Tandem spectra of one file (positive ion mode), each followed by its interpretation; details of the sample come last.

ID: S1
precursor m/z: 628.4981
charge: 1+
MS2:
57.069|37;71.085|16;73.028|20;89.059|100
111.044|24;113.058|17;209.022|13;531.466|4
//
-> Peaks explained: 111.044 C6H7O2+, 89.059 C4H9O2+, 73.028 C3H5O2+. Ion formula probably C32H70NO10+. Confidence 0.69. Elutes at 340 s.
Candidates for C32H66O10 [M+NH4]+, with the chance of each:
CCCCCCCCCCCCCCOCCOCCOCCOCCOCCOCCOCCOCCOCCO 39%
none of these 61%

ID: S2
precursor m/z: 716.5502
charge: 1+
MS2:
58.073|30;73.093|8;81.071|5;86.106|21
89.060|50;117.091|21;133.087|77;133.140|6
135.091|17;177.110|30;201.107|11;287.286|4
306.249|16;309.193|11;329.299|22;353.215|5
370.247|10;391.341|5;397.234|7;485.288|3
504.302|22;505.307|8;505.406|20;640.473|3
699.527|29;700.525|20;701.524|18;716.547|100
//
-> The ion is C36H78NO12+. A better scan would help confirm this. Elutes at 340 s.

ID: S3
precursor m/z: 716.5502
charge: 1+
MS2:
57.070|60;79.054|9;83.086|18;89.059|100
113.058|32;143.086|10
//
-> Fragment formulas: 89.059 C4H9O2+, 83.086 C6H11+, 57.070 C4H9+. Ion formula probably C36H78NO12+. Confidence 0.55. Elutes at 341 s.
Candidates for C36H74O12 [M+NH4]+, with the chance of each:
CCCCCCCCCCCCCCOCCOCCOCCOCCOCCOCCOCCOCCOCCOCCOCCO 11%
none of these 89%

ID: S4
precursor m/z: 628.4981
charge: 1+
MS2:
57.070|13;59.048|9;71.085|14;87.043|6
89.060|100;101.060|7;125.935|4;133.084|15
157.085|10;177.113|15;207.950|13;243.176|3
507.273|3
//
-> Assigned ions: 157.085 C8H13O3+, 89.060 C4H9O2+, 71.085 C5H11+, 57.070 C4H9+. C32H70NO10+; most likely C32H66O10 as [M+NH4]+. No structure assigned. Likely class: Organooxygen compounds. Confidence 0.83. Elutes at 341 s.
Candidates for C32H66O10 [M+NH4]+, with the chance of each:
CCCCCCCCCCCCCCOCCOCCOCCOCCOCCOCCOCCOCCOCCO 52%
none of these 48%

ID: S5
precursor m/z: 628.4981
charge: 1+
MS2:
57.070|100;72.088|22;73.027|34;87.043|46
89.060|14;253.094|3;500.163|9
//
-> C32H70NO10+; most likely C32H66O10 as [M+NH4]+. No structure assigned. Likely class: Organooxygen compounds. A better scan would help confirm this. Confidence 0.82. Elutes at 341 s.
Candidates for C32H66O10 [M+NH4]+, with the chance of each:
CCCCCCCCCCCCCCOCCOCCOCCOCCOCCOCCOCCOCCOCCO 42%
none of these 58%

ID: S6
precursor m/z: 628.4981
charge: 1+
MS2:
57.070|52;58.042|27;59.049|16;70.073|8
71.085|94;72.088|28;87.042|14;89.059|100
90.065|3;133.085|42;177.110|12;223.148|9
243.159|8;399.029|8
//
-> Peaks explained: 133.085 C6H13O3+, 89.059 C4H9O2+, 71.085 C5H11+, 57.070 C4H9+. Tentatively CCCCCCCCCCCCCCOCCOCCOCCOCCOCCOCCOCCOCCOCCO or a related isomer (C32H66O10, [M+NH4]+). Likely class: Organooxygen compounds. Confidence 0.51. Elutes at 342 s.
Candidates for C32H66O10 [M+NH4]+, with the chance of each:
CCCCCCCCCCCCCCOCCOCCOCCOCCOCCOCCOCCOCCOCCO 51%
CCCCCCCCCCCCOCCCCOCCOCCOCCOCCOCCOCCOCCOCCO 3%
none of these 46%

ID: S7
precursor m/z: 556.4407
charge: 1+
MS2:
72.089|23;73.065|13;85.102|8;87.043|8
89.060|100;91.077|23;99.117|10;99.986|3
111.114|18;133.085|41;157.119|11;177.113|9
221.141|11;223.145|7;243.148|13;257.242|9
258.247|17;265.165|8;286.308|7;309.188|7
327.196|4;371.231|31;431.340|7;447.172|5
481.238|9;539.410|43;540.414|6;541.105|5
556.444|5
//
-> Peaks explained: 99.117 C7H15+, 89.060 C4H9O2+, 73.065 C4H9O+. C28H62NO9+; most likely C28H58O9 as [M+NH4]+. No structure assigned. Elutes at 342 s.

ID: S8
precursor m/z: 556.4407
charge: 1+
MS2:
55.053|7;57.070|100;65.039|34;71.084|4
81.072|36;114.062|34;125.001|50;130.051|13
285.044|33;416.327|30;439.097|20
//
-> The ion is C28H62NO9+. A better scan would help confirm this. Elutes at 342 s.

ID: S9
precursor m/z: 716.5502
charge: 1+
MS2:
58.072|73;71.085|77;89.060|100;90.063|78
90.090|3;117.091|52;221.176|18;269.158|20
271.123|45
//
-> Fragment formulas: 269.158 C11H25O7+, 117.091 C6H13O2+, 89.060 C4H9O2+, 71.085 C5H11+. Ion formula probably C36H78NO12+. Confidence 0.55. Elutes at 342 s.
Candidates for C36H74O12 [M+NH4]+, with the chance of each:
CCCCCCCCCCCCCCOCCOCCOCCOCCOCCOCCOCCOCCOCCOCCOCCO 22%
none of these 78%

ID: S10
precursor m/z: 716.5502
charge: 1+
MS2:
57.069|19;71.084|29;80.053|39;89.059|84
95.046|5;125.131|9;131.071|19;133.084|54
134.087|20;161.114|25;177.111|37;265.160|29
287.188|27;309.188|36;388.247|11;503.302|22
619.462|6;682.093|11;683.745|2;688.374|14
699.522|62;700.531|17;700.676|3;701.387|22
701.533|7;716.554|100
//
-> The ion is C36H78NO12+. A better scan would help confirm this. Elutes at 343 s.

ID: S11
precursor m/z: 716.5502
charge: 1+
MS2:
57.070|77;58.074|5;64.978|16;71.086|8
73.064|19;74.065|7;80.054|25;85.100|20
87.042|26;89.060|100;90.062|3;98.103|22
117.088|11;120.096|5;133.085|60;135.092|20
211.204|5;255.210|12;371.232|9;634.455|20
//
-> Tentatively CCCCCCCCCCCCCCOCCOCCOCCOCCOCCOCCOCCOCCOCCOCCOCCO or a related isomer (C36H74O12, [M+NH4]+). A better scan would help confirm this. Confidence 0.52. Elutes at 343 s.
Candidates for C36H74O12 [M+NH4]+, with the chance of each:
CCCCCCCCCCCCCCOCCOCCOCCOCCOCCOCCOCCOCCOCCOCCOCCO 31%
CCCCCCCCCCCCOCC(CC)OCCOCCOCCOCCOCCOCCOCCOCCOCCOCCO 8%
CCCCCCCCOCCOCCOCCOCCOCCOCCOCCOCCOCCOCCOCCOCCCCCC 5%
CCCCCCCOCCOCCOCCOCCOCCOCCOCCOCCOCCOCCOCCOCCCCCCC 3%
CCCCCCCCCCCCOCCCCOCCOCCOCCOCCOCCOCCOCCOCCOCCOCCO 3%
none of these 50%

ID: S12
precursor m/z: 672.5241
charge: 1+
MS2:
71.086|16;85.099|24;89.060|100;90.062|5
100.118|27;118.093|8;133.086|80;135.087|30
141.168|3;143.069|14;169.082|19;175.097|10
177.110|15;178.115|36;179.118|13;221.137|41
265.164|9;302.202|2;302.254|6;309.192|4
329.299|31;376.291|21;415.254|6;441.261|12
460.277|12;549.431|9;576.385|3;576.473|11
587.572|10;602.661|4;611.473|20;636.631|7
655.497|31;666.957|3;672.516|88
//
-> Mass differences fit NH3 to 655.497. Low-mass fragments fit 89.060 C4H9O2+, 71.086 C5H11+. Possible markers: 89.060 (polyethylene glycol unit). Elutes at 343 s.

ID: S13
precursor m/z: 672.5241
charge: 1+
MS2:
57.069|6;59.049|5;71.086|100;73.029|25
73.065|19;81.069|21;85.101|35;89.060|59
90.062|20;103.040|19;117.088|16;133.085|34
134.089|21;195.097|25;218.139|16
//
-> Peaks explained: 89.060 C4H9O2+, 85.101 C6H13+, 71.086 C5H11+. C34H74NO11+; most likely C34H70O11 as [M+NH4]+. No structure assigned. Confidence 0.74. Elutes at 343 s.
Candidates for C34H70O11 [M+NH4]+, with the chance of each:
CCCCCCCCCCCCCCOCCOCCOCCOCCOCCOCCOCCOCCOCCOCCO 30%
CCCCCCCCCCCCCOCCOCCOCCOCCOCCOCCOCCOCCOCCOCCCO 5%
CCCCCCCOCCOCCOCCOCCOCCOCCOCCOCCOCCOCCOCCCCCCC 4%
none of these 61%

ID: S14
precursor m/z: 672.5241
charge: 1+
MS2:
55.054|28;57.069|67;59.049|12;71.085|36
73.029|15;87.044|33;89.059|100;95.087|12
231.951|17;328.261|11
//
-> Main product ions: 89.059 C4H9O2+, 87.044 C4H7O2+, 71.085 C5H11+, 57.069 C4H9+. C34H74NO11+; most likely C34H70O11 as [M+NH4]+. No structure assigned. Confidence 0.76. Elutes at 343 s.
Candidates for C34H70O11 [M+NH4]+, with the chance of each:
CCCCCCCCCCCCCCOCCOCCOCCOCCOCCOCCOCCOCCOCCOCCO 46%
CCCCCCCCCCCCOCCOCCOCCOCCOCCOCCOCCOCCOCCOCCOCC 9%
none of these 45%

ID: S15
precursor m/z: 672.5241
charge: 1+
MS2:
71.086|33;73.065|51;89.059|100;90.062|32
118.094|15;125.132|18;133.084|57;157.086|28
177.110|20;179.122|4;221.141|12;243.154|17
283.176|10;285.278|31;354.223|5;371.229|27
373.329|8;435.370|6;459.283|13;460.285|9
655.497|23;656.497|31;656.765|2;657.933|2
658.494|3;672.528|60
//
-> Peaks explained: 89.059 C4H9O2+, 73.065 C4H9O+, 71.086 C5H11+. Ion formula probably C34H74NO11+. Confidence 0.74. Elutes at 344 s.

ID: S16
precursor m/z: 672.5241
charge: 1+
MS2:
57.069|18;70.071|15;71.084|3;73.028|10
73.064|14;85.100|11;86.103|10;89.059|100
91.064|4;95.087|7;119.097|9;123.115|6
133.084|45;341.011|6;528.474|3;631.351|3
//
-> Peaks explained: 89.059 C4H9O2+, 85.100 C6H13+, 73.028 C3H5O2+, 57.069 C4H9+. C34H74NO11+; most likely C34H70O11 as [M+NH4]+. No structure assigned. Confidence 0.74. Elutes at 344 s.
Candidates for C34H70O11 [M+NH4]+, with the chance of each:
CCCCCCCCCCCCCCOCCOCCOCCOCCOCCOCCOCCOCCOCCOCCO 30%
none of these 70%

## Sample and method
MS platform: 6545 Q-TOF LC/MS
Method: Agilent 6545 Q-TOF LC/MS
Run type: blank
Title: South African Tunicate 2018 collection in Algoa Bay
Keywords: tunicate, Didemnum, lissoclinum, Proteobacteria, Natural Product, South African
